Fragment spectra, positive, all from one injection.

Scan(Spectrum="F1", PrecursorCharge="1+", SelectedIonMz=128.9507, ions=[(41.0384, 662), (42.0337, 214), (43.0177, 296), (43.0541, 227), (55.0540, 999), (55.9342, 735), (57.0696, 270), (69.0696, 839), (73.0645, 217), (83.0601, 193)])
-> Ion formula probably C2H3Cl2O2+. The call may need more than this one scan. Some main peaks are unassigned, so the spectrum may be mixed. RT 899 s. Energy setting: 35.

Scan(Spectrum="F2", PrecursorCharge="1+", SelectedIonMz=179.0927, ions=[(43.0176, 432, "C2H3O+"), (45.0333, 351, "C2H5O+"), (68.0491, 813, "C4H6N+"), (69.0443, 208, "C3H5N2+"), (73.0281, 620), (79.0539, 152, "C6H7+"), (81.0695, 150, "C6H9+ (C2H2N4O lost)"), (91.0538, 178), (95.0599, 999, "C5H7N2+ (C3H4N2O lost)"), (137.0817, 631, "C6H9N4+ (C2H2O lost)")])
-> Ion formula probably C8H11N4O+. RT 899 s. Energy setting: 35.

Scan(Spectrum="F3", PrecursorCharge="1+", SelectedIonMz=123.0804, ions=[(41.0384, 151, "C3H5+ (C5H6O lost)"), (43.0177, 153, "C2H3O+ (C6H8 lost)"), (55.0540, 150, "C4H7+ (C4H4O lost)"), (67.0539, 298, "C5H7+ (C3H4O lost)"), (77.0382, 195, "C6H5+ (C2H6O lost)"), (79.0539, 173, "C6H7+ (C2H4O lost)"), (80.0491, 214), (81.0695, 569, "C6H9+ (C2H2O lost)"), (95.0487, 999, "C6H7O+ (C2H4 lost)"), (123.0800, 258, "precursor")])
-> C8H11O+; most likely C8H10O as [M+H]+. No structure assigned. The spectrum may be mixed. RT 899 s. Energy setting: 35.
Possible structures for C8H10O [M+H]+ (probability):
- 4-Ethylphenol, CCc1ccc(O)cc1: 33%
- 2-Ethylphenol, CCc1ccccc1O: 5%
- 3-Ethylphenol, CCc1cccc(O)c1: 5%
- something else: 57%

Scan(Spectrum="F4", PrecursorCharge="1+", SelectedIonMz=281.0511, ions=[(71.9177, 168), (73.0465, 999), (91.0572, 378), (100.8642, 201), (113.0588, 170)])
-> Likely siloxane background ion. This scan alone may not settle the call. RT 900 s. Energy setting: 35.

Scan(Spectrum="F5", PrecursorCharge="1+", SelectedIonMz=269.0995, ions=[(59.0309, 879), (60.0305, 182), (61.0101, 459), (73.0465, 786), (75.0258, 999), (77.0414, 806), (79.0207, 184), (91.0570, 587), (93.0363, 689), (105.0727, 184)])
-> The ion is C17H17OS+. This scan alone may not settle the call. The spectrum may be mixed. RT 900 s. Energy setting: 35.

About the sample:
Organism: Homo sapiens
Mass spectrometer: Thermo Orbitrap Fusion Lumos Tribrid
Time: day 28 after CAR T infusion
Treatment: CD19 CAR T cell therapy
Material: bone marrow serum
Method: reversed-phase positive
Clinical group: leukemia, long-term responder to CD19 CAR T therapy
Run details: sample source: Bone marrow serum
Study: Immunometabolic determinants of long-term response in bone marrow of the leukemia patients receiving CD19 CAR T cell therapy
